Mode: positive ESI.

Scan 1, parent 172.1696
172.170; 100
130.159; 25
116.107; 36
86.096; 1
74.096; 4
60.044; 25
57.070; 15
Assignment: Likely N,N-Dibutylacetamide, CCCCN(CCCC)C(C)=O (C10H21NO, [M+H]+). Confidence 0.71. Eluted at 487 s.
Structure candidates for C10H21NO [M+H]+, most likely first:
N,N-Dibutylacetamide, CCCCN(CCCC)C(C)=O 71%
not listed 29%
Peak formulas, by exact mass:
57.070 C4H9+ (piece *CCCC)
60.044 C2H6NO+
74.096 C4H12N+ (C6H10O lost)
116.107 C6H14NO+ (piece *N(CCCC)C(C)=O)
130.159 C8H20N+ (C2H2O lost)
172.170 precursor

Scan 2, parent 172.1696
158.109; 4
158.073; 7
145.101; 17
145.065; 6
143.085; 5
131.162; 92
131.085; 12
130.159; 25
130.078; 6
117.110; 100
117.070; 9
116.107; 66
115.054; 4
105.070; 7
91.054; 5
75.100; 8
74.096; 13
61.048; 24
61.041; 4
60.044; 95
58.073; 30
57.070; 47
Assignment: C10H22NO+; most likely C10H21NO as [M+H]+. No structure assigned. Much of the strong signal is not assigned to this ion. Eluted at 488 s.

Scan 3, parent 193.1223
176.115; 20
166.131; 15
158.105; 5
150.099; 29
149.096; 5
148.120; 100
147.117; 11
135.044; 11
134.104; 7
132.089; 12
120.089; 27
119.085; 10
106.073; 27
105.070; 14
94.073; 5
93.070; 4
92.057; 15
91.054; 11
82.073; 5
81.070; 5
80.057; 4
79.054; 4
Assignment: Best ion formula, uncertain: C12H17O2+. Much of the strong signal is not assigned to this ion. Eluted at 492 s.

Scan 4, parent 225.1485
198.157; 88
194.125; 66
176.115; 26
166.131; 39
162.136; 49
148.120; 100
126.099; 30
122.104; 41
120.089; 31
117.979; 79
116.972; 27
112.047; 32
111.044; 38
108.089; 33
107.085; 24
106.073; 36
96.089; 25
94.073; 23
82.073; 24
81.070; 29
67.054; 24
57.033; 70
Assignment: C13H21O3+; most likely C13H20O3 as [M+H]+. No structure assigned. Much of the strong signal is not assigned to this ion. Eluted at 492 s.

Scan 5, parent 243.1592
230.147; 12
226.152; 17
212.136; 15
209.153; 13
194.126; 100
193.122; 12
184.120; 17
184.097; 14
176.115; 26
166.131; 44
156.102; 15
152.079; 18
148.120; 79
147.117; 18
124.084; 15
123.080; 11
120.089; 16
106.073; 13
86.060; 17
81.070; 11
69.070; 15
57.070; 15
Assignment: Best ion formula, uncertain: C13H23O4+. Another ion of the same compound would help confirm this. Much of the strong signal is not assigned to this ion. Eluted at 493 s.

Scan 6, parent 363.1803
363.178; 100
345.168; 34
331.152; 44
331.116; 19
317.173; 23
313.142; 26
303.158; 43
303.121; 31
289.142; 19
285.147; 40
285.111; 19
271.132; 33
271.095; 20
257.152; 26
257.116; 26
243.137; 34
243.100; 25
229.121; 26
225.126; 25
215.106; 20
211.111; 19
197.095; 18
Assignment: C20H27O6+; most likely C20H26O6 as [M+H]+. No structure assigned. Confidence 0.88. Eluted at 498 s.
Peak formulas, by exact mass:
197.095 C14H13O+
211.111 C15H15O+
215.106 C14H15O2+
225.126 C16H17O+
229.121 C15H17O2+
243.100 C15H15O3+
243.137 C16H19O2+
257.116 C16H17O3+
257.152 C17H21O2+
271.132 C17H19O3+ (C3H8O3 lost)
285.147 C18H21O3+ (C2H6O3 lost)
363.178 precursor

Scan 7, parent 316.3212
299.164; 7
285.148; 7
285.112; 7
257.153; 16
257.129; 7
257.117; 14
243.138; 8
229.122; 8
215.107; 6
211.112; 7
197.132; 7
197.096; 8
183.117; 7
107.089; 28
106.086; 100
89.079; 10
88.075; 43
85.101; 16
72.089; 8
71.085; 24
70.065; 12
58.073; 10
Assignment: Best ion formula, uncertain: C19H42NO2+. Confidence 0.89. Eluted at 500 s.
Peak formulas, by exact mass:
71.085 C5H11+
85.101 C6H13+

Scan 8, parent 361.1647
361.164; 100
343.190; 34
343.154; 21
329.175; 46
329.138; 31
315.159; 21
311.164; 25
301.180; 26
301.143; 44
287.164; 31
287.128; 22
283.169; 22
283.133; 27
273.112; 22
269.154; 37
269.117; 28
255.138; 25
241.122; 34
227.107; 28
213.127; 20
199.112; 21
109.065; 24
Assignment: The ion is C20H25O6+. Confidence 1.00. Eluted at 501 s.
Peak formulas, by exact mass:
109.065 C7H9O+
199.112 C14H15O+
213.127 C15H17O+
227.107 C15H15O2+
241.122 C16H17O2+
255.138 C17H19O2+
269.117 C17H17O3+ (C3H8O3 lost)
269.154 C18H21O2+ (C2H4O4 lost)
273.112 C16H17O4+ (C4H8O2 lost)
283.133 C18H19O3+ (C2H6O3 lost)
283.169 C19H23O2+ (CH2O4 lost)
287.128 C17H19O4+ (C3H6O2 lost)
287.164 C18H23O3+ (C2H2O3 lost)
301.143 C18H21O4+ (C2H4O2 lost)
315.159 C19H23O4+ (CH2O2 lost)
329.138 C19H21O5+ (CH4O lost)
343.154 C20H23O5+ (H2O lost)
361.164 precursor

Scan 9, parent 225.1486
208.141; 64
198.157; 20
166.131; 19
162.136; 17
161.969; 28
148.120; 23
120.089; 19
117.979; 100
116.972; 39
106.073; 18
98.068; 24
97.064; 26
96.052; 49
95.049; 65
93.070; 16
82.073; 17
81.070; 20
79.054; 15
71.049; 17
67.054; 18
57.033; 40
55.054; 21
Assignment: C13H21O3+; most likely C13H20O3 as [M+H]+. No structure assigned. Much of the strong signal is not assigned to this ion. Eluted at 502 s.

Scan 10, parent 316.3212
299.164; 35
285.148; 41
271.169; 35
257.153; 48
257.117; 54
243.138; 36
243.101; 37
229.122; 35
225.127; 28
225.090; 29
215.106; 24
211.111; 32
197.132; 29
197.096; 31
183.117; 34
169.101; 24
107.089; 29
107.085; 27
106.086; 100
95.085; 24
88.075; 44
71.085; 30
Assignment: Best ion formula, uncertain: C19H42NO2+. Much of the strong signal is not assigned to this ion. Eluted at 507 s.

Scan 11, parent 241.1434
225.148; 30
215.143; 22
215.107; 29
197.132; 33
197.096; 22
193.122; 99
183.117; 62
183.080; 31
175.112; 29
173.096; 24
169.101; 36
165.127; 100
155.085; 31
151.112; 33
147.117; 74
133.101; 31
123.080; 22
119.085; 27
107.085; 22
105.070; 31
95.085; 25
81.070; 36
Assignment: C13H21O4+; most likely C13H20O4 as [M+H]+. No structure assigned. Confidence 0.85. Eluted at 510 s.
Structure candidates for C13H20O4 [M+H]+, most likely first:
hydroxymethyl 2-(3-oxo-2-pent-2-enylcyclopentyl)acetate, CCC=CCC1C(=O)CCC1CC(=O)OCO 13%
not listed 87%
Peak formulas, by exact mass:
81.070 C6H9+
95.085 C7H11+
105.070 C8H9+
107.085 C8H11+
119.085 C9H11+
123.080 C8H11O+
133.101 C10H13+
147.117 C11H15+ (C2H6O4 lost)
151.112 C10H15O+ (C3H6O3 lost)
155.085 C12H11+ (CH10O4 lost)
165.127 C11H17O+ (C2H4O3 lost)
169.101 C13H13+ (H8O4 lost)
173.096 C12H13O+ (CH8O3 lost)
175.112 C12H15O+ (CH6O3 lost)
193.122 C12H17O2+ (CH4O2 lost)

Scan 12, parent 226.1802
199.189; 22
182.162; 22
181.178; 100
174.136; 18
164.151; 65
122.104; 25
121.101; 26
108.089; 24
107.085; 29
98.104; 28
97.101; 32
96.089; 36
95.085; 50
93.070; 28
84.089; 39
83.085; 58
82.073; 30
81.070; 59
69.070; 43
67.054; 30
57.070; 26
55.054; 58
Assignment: Best ion formula, uncertain: C13H24NO2+. Confidence 0.60. Eluted at 515 s.
Peak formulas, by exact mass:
55.054 C4H7+
57.070 C4H9+
67.054 C5H7+
69.070 C5H9+
81.070 C6H9+
83.085 C6H11+
93.070 C7H9+
95.085 C7H11+
97.101 C7H13+
107.085 C8H11+
121.101 C9H13+

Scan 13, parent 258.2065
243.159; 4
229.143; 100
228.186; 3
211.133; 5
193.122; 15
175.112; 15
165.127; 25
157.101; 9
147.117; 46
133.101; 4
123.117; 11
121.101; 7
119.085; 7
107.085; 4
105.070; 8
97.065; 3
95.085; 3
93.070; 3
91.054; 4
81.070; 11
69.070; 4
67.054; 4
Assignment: The ion is C14H28NO3+. This scan alone may not settle the call. Much of the strong signal is not assigned to this ion. Eluted at 516 s.

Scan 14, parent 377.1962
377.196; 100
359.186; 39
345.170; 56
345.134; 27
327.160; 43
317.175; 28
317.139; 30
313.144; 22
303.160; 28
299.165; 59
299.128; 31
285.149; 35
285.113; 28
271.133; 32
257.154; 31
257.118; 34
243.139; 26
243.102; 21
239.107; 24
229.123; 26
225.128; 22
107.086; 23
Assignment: C21H29O6+; most likely C21H28O6 as [M+H]+. No structure assigned. Confidence 0.87. Eluted at 518 s.
Peak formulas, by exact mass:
107.086 C8H11+
225.128 C16H17O+
229.123 C15H17O2+
243.102 C15H15O3+
243.139 C16H19O2+
257.118 C16H17O3+
257.154 C17H21O2+
271.133 C17H19O3+
317.139 C18H21O5+ (C3H8O lost)
377.196 precursor

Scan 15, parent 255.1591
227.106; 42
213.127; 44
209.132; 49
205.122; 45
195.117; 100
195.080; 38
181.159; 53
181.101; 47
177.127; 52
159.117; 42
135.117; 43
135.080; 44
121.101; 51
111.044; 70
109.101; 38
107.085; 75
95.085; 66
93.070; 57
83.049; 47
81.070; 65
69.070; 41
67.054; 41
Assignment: The ion is C14H23O4+. Confidence 0.99. Eluted at 521 s.
Peak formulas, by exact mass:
67.054 C5H7+
69.070 C5H9+
81.070 C6H9+
83.049 C5H7O+
93.070 C7H9+
95.085 C7H11+
107.085 C8H11+
109.101 C8H13+
111.044 C6H7O2+
121.101 C9H13+
135.080 C9H11O+
135.117 C10H15+
159.117 C12H15+ (C2H8O4 lost)
177.127 C12H17O+ (C2H6O3 lost)
181.159 C12H21O+ (C2H2O3 lost)
205.122 C13H17O2+ (CH6O2 lost)

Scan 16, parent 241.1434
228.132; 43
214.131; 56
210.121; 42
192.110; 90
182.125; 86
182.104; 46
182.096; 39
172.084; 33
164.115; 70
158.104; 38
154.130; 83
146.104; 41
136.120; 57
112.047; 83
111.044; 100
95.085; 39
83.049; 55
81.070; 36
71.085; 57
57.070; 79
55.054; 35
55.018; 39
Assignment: The ion is C13H21O4+. This scan alone may not settle the call. Much of the strong signal is not assigned to this ion. Eluted at 526 s.

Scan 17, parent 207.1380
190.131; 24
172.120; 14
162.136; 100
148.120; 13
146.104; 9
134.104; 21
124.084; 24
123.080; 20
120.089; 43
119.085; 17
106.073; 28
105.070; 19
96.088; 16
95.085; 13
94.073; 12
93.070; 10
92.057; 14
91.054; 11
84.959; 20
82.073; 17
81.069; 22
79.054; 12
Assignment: The ion is C13H19O2+. This scan alone may not settle the call. Much of the strong signal is not assigned to this ion. Eluted at 531 s.

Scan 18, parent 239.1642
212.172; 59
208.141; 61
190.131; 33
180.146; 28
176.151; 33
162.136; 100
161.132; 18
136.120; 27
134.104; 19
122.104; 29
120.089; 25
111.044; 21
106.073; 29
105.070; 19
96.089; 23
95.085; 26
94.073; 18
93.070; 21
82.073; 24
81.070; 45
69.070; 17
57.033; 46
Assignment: Best ion formula, uncertain: C14H23O3+. Much of the strong signal is not assigned to this ion. Eluted at 532 s.

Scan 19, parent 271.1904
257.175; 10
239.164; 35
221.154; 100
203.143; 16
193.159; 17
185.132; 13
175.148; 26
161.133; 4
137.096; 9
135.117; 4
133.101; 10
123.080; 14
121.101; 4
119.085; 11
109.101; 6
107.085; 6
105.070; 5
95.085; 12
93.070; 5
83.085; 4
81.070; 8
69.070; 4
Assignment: Tentatively the lipid FA 14:2;O2 methyl ester (C15H26O4, [M+H]+). Confidence 0.53. Eluted at 558 s.
Peak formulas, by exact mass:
69.070 C5H9+
81.070 C6H9+
83.085 C6H11+
93.070 C7H9+
95.085 C7H11+
105.070 C8H9+
107.085 C8H11+
109.101 C8H13+
119.085 C9H11+
123.080 C8H11O+
133.101 C10H13+
135.117 C10H15+
137.096 C9H13O+
161.133 C12H17+
175.148 C13H19+ (C2H8O4 lost)
185.132 C14H17+ (CH10O4 lost)
193.159 C13H21O+ (C2H6O3 lost)
203.143 C14H19O+ (CH8O3 lost)
221.154 C14H21O2+ (CH6O2 lost)
239.164 C14H23O3+ (CH4O lost)
257.175 C14H25O4+ (CH2 lost)

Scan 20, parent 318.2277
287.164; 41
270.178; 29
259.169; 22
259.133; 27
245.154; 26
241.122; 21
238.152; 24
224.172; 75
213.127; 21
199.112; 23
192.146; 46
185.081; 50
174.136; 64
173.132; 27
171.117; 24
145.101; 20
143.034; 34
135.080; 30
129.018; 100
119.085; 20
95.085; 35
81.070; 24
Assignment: The ion is C16H32NO5+. This scan alone may not settle the call. Much of the strong signal is not assigned to this ion. Eluted at 560 s.

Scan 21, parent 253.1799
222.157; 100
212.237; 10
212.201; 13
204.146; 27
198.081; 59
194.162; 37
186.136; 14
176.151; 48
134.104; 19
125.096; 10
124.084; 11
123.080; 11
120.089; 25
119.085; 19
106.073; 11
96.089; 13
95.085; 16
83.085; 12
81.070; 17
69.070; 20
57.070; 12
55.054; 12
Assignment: The ion is C15H25O3+. This scan alone may not settle the call. Much of the strong signal is not assigned to this ion. Eluted at 561 s.

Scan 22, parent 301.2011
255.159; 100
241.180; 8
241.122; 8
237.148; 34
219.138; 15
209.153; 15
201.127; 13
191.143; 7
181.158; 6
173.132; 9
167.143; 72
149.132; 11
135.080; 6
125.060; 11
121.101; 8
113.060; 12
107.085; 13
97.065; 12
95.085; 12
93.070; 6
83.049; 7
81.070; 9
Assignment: C16H29O5+; most likely C16H28O5 as [M+H]+. No structure assigned. Confidence 0.87. Eluted at 567 s.
Peak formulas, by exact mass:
81.070 C6H9+
83.049 C5H7O+
93.070 C7H9+
95.085 C7H11+
97.065 C6H9O+
107.085 C8H11+
113.060 C6H9O2+
121.101 C9H13+
125.060 C7H9O2+
135.080 C9H11O+
149.132 C11H17+
167.143 C11H19O+
173.132 C13H17+
181.158 C12H21O+
191.143 C13H19O+
201.127 C14H17O+
209.153 C13H21O2+ (C3H8O3 lost)
219.138 C14H19O2+ (C2H10O3 lost)
237.148 C14H21O3+ (C2H8O2 lost)
241.180 C14H25O3+ (C2H4O2 lost)
255.159 C14H23O4+ (C2H6O lost)

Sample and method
Acquired on: Orbitrap Fusion Lumos
Preparation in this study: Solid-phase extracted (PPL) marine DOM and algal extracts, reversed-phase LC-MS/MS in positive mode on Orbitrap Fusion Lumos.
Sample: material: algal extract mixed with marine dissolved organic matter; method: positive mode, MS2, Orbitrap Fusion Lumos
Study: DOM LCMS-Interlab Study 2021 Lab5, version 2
